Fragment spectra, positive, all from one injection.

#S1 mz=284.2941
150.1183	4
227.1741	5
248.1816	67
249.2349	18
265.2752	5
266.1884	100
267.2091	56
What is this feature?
Tentative composition C18H38NO+. Much of the strong signal is not assigned to this ion. tR 4610 s.

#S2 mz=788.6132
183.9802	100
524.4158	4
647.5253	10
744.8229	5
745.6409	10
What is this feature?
A weak lead: PC 36:1, C44H86NO8P, [M+H]+. A better scan would help confirm this. tR 4645 s.

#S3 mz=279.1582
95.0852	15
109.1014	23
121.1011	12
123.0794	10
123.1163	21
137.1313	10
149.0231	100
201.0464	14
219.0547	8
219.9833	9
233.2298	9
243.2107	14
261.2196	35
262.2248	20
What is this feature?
Likely formula C16H22O4 ([M+H]+, ion C16H23O4+). A better scan would help confirm this. tR 4661 s.
Assigned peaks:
  m/z 149.0231 C8H5O3+
  m/z 123.1163 C9H15+
  m/z 123.0794 C8H11O+
  m/z 121.1011 C9H13+
  m/z 109.1014 C8H13+
  m/z 95.0852 C7H11+
Ranked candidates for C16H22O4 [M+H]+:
  Dibutyl phthalate, CCCCOC(=O)c1ccccc1C(=O)OCCCC 30%
  Diisobutyl phthalate, CC(C)COC(=O)c1ccccc1C(=O)OCC(C)C 6%
  something else 64%

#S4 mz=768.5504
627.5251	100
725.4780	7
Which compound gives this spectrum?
Tentative composition C43H79NO8P+. tR 4585 s.

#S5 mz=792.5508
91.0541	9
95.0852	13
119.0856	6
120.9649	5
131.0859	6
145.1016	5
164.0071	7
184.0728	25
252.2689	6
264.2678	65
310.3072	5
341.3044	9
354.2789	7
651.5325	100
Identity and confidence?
Ion formula C45H79NO8P+; adduct and structure open. Class: Glycerophospholipids. tR 4592 s.
Assigned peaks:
  m/z 354.2789 C24H36NO+
  m/z 341.3044 C21H41O3+
  m/z 264.2678 C18H34N+
  m/z 252.2689 C17H34N+
  m/z 184.0728 C5H15NO4P+
  m/z 145.1016 C11H13+
  m/z 131.0859 C10H11+
  m/z 119.0856 C9H11+
  m/z 95.0852 C7H11+
  m/z 91.0541 C7H7+

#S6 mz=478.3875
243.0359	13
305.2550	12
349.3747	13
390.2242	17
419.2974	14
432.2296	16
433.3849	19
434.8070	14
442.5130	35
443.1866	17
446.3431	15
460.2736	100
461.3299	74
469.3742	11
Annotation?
Tentative composition C29H52NO4+. A better scan would help confirm this. Much of the strong signal is not assigned to this ion. tR 4617 s.

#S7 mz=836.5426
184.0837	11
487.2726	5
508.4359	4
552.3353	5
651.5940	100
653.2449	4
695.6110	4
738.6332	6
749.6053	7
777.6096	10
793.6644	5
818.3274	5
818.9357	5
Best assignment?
Tentative composition C46H79NO10P+. A better scan would help confirm this. tR 4639 s.

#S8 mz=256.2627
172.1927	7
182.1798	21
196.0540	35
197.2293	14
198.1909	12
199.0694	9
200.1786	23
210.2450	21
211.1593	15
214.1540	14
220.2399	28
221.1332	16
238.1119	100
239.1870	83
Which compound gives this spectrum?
Tentative composition C16H34NO+. Much of the strong signal is not assigned to this ion. tR 4647 s.

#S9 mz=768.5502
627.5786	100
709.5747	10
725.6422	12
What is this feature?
Tentative composition C43H79NO8P+. tR 4652 s.

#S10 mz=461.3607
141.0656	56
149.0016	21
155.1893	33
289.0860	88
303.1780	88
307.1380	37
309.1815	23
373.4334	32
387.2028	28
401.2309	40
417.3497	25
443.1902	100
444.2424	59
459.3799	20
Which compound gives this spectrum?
Tentative composition C29H49O4+. A better scan would help confirm this. Much of the strong signal is not assigned to this ion. tR 4656 s.

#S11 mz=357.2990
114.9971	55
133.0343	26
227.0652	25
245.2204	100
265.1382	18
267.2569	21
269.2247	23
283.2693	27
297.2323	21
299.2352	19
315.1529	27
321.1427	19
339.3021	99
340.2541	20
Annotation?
Tentative composition C21H41O4+. A better scan would help confirm this. Much of the strong signal is not assigned to this ion. tR 4614 s.

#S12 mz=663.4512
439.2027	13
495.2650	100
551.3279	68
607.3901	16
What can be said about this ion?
Likely Tris(2,4-di-tert-butylphenyl)phosphate, CC(C)(C)c1ccc(OP(=O)(Oc2ccc(C(C)(C)C)cc2C(C)(C)C)Oc2ccc(C(C)(C)C)cc2C(C)(C)C)c(C(C)(C)C)c1 (C42H63O4P, [M+H]+). Class: Organic phosphoric acids and derivatives. tR 4582 s.
Assigned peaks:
  m/z 607.3901 C38H56O4P+
  m/z 551.3279 C34H48O4P+
  m/z 495.2650 C30H40O4P+
  m/z 439.2027 C26H32O4P+
Ranked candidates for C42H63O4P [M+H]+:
  Tris(2,4-di-tert-butylphenyl)phosphate, CC(C)(C)c1ccc(OP(=O)(Oc2ccc(C(C)(C)C)cc2C(C)(C)C)Oc2ccc(C(C)(C)C)cc2C(C)(C)C)c(C(C)(C)C)c1 80%
  tris(3,5-ditert-butylphenyl) phosphate, CC(C)(C)c1cc(OP(=O)(Oc2cc(C(C)(C)C)cc(C(C)(C)C)c2)Oc2cc(C(C)(C)C)cc(C(C)(C)C)c2)cc(C(C)(C)C)c1 4%
  something else 16%

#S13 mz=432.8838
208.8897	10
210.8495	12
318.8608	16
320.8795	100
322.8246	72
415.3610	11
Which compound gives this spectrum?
Reads as inorganic or metal-containing ion. A better scan would help confirm this. tR 4629 s.

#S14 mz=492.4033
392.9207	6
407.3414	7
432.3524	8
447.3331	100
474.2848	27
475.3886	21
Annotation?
Tentative composition C30H54NO4+. tR 4627 s.

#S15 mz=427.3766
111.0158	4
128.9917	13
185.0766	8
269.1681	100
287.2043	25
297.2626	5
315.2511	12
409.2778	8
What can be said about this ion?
Ion formula C26H51O4+; adduct and structure open. A better scan would help confirm this. Much of the strong signal is not assigned to this ion. tR 4638 s.

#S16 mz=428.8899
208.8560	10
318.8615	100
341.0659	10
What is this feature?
Ion formula C9H16Cl6O4P+; adduct and structure open. A better scan would help confirm this. tR 4623 s.

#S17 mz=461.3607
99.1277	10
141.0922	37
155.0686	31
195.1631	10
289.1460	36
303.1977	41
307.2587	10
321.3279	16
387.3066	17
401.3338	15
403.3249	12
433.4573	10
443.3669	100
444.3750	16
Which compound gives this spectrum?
Tentative composition C29H49O4+. A better scan would help confirm this. Much of the strong signal is not assigned to this ion. tR 4588 s.

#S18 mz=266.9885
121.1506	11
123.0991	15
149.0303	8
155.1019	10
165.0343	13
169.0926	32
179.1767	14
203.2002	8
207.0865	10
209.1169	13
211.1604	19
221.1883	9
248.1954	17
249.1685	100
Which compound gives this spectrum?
Reads as inorganic or metal-containing ion. A better scan would help confirm this. tR 4590 s.

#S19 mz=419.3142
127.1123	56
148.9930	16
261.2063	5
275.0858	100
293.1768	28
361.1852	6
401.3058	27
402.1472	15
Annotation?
Tentative composition C26H43O4+. Much of the strong signal is not assigned to this ion. tR 4631 s.

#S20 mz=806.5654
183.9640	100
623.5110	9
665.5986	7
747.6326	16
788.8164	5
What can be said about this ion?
Likely formula C46H80NO8P ([M+H]+, ion C46H81NO8P+). tR 4607 s.
Assigned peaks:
  m/z 183.9640 C2H3NO7P+

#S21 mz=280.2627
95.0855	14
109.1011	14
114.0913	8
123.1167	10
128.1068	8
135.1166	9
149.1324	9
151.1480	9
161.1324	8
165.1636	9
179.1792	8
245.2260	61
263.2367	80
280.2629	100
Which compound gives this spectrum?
Likely formula C18H33NO ([M+H]+, ion C18H34NO+). Class: Fatty Acyls. tR 4660 s.
Assigned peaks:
  m/z 280.2629 precursor
  m/z 263.2367 C18H31O+
  m/z 245.2260 C18H29+
  m/z 179.1792 C13H23+
  m/z 165.1636 C12H21+
  m/z 151.1480 C11H19+
  m/z 149.1324 C11H17+
  m/z 135.1166 C10H15+
  m/z 128.1068 C7H14NO+
  m/z 123.1167 C9H15+
  m/z 114.0913 C6H12NO+
  m/z 109.1011 C8H13+
  m/z 95.0855 C7H11+

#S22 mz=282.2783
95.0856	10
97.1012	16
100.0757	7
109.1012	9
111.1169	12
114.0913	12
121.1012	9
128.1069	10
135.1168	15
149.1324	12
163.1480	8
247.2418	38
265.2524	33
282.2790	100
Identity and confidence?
A weak lead: FA 18:1 amide, C18H35NO, [M+H]+. tR 4608 s.
Assigned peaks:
  m/z 282.2790 precursor
  m/z 265.2524 C18H33O+
  m/z 247.2418 C18H31+
  m/z 149.1324 C11H17+
  m/z 135.1168 C10H15+
  m/z 128.1069 C7H14NO+
  m/z 121.1012 C9H13+
  m/z 114.0913 C6H12NO+
  m/z 111.1169 C8H15+
  m/z 109.1012 C8H13+
  m/z 100.0757 C5H10NO+
  m/z 97.1012 C7H13+
  m/z 95.0856 C7H11+

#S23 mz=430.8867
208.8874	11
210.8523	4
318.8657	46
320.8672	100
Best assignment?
Reads as inorganic or metal-containing ion. A better scan would help confirm this. tR 4586 s.

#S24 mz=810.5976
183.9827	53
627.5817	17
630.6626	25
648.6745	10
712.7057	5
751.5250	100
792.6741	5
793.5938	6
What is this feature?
Tentative composition C46H85NO8P+. A better scan would help confirm this. tR 4648 s.
Assigned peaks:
  m/z 751.5250 C43H76O8P+
  m/z 627.5817 C39H80O3P+

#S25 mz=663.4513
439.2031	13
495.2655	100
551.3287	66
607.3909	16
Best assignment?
Likely Tris(2,4-di-tert-butylphenyl)phosphate, CC(C)(C)c1ccc(OP(=O)(Oc2ccc(C(C)(C)C)cc2C(C)(C)C)Oc2ccc(C(C)(C)C)cc2C(C)(C)C)c(C(C)(C)C)c1 (C42H63O4P, [M+H]+). tR 4649 s.
Assigned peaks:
  m/z 607.3909 C38H56O4P+
  m/z 551.3287 C34H48O4P+
  m/z 495.2655 C30H40O4P+
  m/z 439.2031 C26H32O4P+
Ranked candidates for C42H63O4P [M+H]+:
  Tris(2,4-di-tert-butylphenyl)phosphate, CC(C)(C)c1ccc(OP(=O)(Oc2ccc(C(C)(C)C)cc2C(C)(C)C)Oc2ccc(C(C)(C)C)cc2C(C)(C)C)c(C(C)(C)C)c1 80%
  tris(3,5-ditert-butylphenyl) phosphate, CC(C)(C)c1cc(OP(=O)(Oc2cc(C(C)(C)C)cc(C(C)(C)C)c2)Oc2cc(C(C)(C)C)cc(C(C)(C)C)c2)cc(C(C)(C)C)c1 4%
  something else 16%

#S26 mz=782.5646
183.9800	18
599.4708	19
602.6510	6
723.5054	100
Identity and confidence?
Tentative composition C42H82NNaO8P+. Much of the strong signal is not assigned to this ion. tR 4621 s.

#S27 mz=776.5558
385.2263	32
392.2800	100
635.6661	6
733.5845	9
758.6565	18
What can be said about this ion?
Likely the lipid PE 40:5 (C45H80NO8P, [M+H-H2O]+). tR 4603 s.
Assigned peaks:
  m/z 392.2800 C23H38NO4+
  m/z 385.2263 C23H31NO4+•

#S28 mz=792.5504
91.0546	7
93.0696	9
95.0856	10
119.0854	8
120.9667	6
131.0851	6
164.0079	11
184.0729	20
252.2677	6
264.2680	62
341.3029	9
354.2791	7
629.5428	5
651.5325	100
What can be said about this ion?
Ion formula C45H79NO8P+; adduct and structure open. tR 4658 s.

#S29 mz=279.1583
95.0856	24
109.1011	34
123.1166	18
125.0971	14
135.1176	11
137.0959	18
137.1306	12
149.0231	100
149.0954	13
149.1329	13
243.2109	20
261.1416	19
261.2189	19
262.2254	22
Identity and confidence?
[M+H]+ of C16H22O4; a weak lead is Dibutyl phthalate, CCCCOC(=O)c1ccccc1C(=O)OCCCC or something close to it. Class: Benzene and substituted derivatives. tR 4595 s.
Assigned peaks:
  m/z 149.1329 C11H17+
  m/z 149.0954 C10H13O+
  m/z 149.0231 C8H5O3+
  m/z 137.0959 C9H13O+
  m/z 135.1176 C10H15+
  m/z 123.1166 C9H15+
  m/z 109.1011 C8H13+
  m/z 95.0856 C7H11+
Ranked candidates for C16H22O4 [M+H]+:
  Dibutyl phthalate, CCCCOC(=O)c1ccccc1C(=O)OCCCC 13%
  Octyl hydrogen phthalate, CCCCCCCCOC(=O)c1ccccc1C(=O)O 12%
  Diisobutyl phthalate, CC(C)COC(=O)c1ccccc1C(=O)OCC(C)C 4%
  something else 71%

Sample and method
Sample origin: Mus musculus
Instrument: LTQ Orbitrap Velos
This injection: extract: MPLEx chloroform/methanol, lipid phase; material: brain cortex; method: LC-MS/MS lipidomics, positive mode, C18 150 mm; treatment: West Nile virus E218A mutant; time: 6 days; strain: C57BL/6J
Title: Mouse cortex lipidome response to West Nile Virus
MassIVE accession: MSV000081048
